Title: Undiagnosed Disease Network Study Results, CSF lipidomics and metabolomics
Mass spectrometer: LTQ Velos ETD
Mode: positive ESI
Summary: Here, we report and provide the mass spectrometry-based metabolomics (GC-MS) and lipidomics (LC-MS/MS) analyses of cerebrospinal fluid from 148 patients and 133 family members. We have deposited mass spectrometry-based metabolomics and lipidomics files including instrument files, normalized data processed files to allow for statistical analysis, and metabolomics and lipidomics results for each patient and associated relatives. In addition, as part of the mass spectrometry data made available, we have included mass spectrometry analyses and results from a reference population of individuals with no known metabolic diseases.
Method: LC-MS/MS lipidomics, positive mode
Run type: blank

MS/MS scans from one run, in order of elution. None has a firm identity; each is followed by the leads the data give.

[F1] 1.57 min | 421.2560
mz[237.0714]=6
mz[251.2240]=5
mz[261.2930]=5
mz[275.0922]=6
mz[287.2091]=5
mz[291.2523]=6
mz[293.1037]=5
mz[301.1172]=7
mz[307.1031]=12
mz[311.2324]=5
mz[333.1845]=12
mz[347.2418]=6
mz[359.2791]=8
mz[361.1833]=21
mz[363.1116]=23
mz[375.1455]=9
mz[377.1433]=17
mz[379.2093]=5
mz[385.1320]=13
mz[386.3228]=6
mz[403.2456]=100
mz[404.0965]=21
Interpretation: Losses from the precursor: H2O to 403.2456. Ranked ion formulas (unconfirmed): C19H37N2O8+ 0.48. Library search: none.

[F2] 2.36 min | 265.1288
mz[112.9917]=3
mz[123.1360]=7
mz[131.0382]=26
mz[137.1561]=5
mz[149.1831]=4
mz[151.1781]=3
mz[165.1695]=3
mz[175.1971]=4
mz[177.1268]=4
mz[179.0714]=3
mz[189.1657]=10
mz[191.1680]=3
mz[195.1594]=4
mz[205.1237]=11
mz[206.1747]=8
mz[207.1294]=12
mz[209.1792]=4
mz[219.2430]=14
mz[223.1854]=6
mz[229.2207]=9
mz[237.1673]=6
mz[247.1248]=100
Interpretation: The ion is C11H21O7+. This ion alone may not settle the call. Some main peaks are unassigned, so the spectrum may be mixed.

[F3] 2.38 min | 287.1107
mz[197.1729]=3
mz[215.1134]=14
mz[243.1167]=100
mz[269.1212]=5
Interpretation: The ion is C11H20NaO7+. A better scan would help confirm this.

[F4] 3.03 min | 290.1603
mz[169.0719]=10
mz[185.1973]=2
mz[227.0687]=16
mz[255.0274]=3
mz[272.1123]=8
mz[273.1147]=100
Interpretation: The ion is C13H24NO6+. A better scan would help confirm this. Some main peaks are unassigned, so the spectrum may be mixed.

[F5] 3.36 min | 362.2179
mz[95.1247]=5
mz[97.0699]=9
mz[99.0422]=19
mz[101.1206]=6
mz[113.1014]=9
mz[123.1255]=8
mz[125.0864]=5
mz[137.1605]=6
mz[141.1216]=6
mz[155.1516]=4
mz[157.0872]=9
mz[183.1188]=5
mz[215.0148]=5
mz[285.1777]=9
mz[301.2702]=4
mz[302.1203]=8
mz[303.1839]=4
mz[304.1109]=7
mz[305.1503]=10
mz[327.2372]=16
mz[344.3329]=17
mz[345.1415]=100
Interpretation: Tentative composition C17H32NO7+. This spectrum alone may not be enough to confirm it. Some main peaks are unassigned, so the spectrum may be mixed.

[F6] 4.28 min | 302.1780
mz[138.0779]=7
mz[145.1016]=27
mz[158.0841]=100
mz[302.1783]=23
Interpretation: Likely formula C16H20FN5 ([M+H]+, ion C16H21FN5+).
Peak assignments: 302.1783 C16H21FN5+ precursor; 158.0841 C5H9FN5+ (C11H12 lost); 145.1016 C11H13+ (C5H8FN5 lost); 138.0779 C5H8N5+ (C11H13F lost)
Chance of each structure for C16H20FN5 [M+H]+: Indaziflam, Cc1ccc2c(c1)C(Nc1nc(N)nc(C(C)F)n1)C(C)C2 31%; none of these 69%

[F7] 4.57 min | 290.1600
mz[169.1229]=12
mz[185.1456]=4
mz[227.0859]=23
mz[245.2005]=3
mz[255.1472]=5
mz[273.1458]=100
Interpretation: The ion is C13H24NO6+. A better scan would help confirm this. Some main peaks are unassigned, so the spectrum may be mixed.

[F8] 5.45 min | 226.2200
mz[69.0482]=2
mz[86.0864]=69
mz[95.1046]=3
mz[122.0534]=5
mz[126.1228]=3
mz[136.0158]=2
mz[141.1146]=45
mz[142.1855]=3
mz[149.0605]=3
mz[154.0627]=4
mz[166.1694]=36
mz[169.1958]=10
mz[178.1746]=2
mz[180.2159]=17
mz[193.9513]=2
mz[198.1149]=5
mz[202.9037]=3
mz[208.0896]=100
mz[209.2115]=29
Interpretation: Losses from the precursor: CH2O2 to 180.2159. No formula scored well. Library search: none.

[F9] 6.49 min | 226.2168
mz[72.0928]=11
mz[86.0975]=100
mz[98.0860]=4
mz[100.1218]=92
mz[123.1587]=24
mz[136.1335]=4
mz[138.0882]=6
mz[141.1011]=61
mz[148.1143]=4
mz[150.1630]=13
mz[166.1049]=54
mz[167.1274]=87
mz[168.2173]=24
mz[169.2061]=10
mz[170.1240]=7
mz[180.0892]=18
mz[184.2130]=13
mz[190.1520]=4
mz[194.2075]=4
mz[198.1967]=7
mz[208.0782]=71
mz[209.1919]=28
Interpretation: Tentative composition C14H28NO+.

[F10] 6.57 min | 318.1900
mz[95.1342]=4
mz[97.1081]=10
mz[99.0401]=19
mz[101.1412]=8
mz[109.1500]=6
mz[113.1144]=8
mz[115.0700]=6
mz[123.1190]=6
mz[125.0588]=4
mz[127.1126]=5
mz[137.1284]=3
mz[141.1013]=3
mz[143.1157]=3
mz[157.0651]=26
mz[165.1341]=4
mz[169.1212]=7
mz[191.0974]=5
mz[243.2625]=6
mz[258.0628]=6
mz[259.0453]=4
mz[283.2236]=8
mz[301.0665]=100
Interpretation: The ion is C15H28NO6+. A better scan would help confirm this. Some main peaks are unassigned, so the spectrum may be mixed.

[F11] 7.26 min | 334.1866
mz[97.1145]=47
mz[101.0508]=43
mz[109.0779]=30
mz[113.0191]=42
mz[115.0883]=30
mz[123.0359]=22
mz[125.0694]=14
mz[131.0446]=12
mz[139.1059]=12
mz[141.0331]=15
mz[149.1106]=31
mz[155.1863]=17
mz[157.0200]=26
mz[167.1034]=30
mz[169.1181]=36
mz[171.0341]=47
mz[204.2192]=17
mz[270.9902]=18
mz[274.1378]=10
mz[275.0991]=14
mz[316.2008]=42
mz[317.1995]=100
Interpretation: Tentative composition C15H28NO7+. A better scan would help confirm this. Some main peaks are unassigned, so the spectrum may be mixed.

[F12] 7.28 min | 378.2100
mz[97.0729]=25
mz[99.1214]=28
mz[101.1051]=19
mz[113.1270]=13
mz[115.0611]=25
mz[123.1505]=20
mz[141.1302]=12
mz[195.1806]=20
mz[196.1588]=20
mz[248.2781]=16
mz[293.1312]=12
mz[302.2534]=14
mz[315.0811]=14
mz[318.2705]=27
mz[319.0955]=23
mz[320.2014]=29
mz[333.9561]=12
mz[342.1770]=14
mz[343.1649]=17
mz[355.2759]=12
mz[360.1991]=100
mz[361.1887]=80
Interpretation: Losses from the precursor: H2O to 360.1991. No formula scored well. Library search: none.

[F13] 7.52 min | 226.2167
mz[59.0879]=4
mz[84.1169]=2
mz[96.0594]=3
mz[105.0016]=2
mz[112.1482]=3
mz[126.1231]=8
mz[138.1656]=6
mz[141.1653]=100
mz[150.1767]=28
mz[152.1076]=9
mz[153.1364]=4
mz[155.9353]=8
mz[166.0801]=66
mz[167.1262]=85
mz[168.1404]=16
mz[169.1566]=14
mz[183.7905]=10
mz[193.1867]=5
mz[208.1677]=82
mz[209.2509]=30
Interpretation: Tentative composition C14H28NO+.

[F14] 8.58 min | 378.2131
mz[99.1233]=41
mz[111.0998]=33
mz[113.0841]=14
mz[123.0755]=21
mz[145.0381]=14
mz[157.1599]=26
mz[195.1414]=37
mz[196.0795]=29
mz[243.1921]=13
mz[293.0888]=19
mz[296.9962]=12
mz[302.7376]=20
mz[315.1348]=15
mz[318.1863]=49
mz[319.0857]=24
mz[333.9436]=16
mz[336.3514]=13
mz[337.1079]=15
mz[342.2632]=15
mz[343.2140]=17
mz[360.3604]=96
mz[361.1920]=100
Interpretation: By mass alone: 157.1599 C10H21O+. No formula scored well. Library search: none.

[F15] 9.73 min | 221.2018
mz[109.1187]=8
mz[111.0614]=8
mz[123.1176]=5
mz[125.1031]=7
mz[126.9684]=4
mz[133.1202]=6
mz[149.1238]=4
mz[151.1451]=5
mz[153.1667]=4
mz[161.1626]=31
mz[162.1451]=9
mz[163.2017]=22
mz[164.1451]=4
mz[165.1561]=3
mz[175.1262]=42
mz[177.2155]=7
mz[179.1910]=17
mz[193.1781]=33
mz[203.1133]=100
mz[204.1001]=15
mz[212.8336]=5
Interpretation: Losses from the precursor: C2H2O to 179.1910. By mass alone: 123.1176 C9H15+. No formula scored well. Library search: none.

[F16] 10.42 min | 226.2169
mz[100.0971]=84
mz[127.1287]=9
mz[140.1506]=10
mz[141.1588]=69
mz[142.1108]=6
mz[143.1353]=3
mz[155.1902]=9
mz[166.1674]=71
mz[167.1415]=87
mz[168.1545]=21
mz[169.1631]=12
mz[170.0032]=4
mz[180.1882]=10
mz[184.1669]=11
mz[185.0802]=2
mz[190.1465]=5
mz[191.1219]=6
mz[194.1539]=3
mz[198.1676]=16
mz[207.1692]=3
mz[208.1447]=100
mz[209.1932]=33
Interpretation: Tentative composition C14H28NO+.

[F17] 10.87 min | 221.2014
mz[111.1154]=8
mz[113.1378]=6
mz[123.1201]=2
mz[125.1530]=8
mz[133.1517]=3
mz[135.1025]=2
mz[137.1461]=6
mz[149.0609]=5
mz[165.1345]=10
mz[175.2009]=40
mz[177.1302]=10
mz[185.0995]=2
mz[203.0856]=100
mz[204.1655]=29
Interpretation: Tentative composition C14H25N2+. A better scan would help confirm this.

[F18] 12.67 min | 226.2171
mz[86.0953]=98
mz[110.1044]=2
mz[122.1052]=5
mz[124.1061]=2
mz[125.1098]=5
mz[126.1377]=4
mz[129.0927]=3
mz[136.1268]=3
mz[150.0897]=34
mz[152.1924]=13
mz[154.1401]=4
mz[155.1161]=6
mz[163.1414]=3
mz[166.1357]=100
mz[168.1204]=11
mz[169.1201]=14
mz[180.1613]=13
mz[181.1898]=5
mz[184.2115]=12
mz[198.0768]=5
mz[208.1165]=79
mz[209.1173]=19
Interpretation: Tentative composition C14H28NO+.
Peak assignments: 86.0953 C5H12N+ (C9H16O lost)

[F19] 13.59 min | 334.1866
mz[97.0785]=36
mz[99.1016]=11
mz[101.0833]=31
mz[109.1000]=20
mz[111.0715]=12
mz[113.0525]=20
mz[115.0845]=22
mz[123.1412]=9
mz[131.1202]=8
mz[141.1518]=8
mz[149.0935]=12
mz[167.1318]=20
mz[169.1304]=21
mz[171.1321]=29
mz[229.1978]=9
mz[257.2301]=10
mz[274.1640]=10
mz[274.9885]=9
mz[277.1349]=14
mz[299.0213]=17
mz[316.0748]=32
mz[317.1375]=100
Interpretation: Losses from the precursor: C2H4O2 to 274.1640. No formula scored well. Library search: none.

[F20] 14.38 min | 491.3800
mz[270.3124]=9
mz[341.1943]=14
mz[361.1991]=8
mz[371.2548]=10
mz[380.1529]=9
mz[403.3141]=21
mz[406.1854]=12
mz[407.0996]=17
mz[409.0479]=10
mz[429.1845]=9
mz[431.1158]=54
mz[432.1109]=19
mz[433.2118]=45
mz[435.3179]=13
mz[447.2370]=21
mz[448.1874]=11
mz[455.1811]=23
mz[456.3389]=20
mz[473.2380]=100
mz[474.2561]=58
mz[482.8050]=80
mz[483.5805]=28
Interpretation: Losses from the precursor: C4H8 to 435.3179. No formula scored well. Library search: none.

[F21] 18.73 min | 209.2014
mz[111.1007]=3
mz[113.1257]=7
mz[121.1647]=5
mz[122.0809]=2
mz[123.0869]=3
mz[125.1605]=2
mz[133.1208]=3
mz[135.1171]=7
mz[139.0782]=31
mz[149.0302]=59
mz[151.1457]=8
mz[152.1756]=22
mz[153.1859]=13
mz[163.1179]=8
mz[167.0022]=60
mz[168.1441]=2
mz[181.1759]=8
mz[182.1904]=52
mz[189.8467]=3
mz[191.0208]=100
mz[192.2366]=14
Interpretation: Losses from the precursor: HCN to 182.1904. By mass alone: 135.1171 C10H15+. No formula scored well. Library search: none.

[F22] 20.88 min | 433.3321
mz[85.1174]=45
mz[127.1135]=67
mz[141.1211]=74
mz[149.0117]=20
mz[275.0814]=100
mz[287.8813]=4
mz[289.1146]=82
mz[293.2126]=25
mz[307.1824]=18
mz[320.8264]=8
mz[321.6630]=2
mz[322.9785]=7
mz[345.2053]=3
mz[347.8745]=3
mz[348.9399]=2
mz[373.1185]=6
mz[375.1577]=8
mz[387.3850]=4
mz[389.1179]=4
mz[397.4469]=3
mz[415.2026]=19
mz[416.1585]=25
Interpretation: Tentative composition C27H45O4+. Some main peaks are unassigned, so the spectrum may be mixed.
